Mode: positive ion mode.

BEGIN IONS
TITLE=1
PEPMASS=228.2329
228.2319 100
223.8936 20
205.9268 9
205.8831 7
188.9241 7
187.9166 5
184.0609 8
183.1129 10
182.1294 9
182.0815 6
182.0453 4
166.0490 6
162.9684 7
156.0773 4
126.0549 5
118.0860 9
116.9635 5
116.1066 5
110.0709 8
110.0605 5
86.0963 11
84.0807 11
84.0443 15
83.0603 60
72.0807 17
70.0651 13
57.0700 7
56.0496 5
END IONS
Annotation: Small ions: 116.1066 C6H14NO+, 86.0963 C5H12N+, 84.0807 C5H10N+, 72.0807 C4H10N+, 70.0651 C4H8N+, 57.0700 C4H9+, 56.0496 C3H6N+. Often a marker: 86.0963 (leucine or isoleucine immonium), 84.0807 (lysine or pipecolate immonium), 70.0651 (proline immonium); isomers are possible. Eluted at 63 s.

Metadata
Sample origin: Mus musculus
Instrument: Q Exactive
Study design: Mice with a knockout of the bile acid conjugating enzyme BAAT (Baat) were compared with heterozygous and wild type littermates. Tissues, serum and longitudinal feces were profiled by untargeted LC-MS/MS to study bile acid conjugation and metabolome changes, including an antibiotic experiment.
Genotype: Baat knockout
Extract: 70% methanol
Material: feces
Project: BAAT knockout mouse metabolome
Accession: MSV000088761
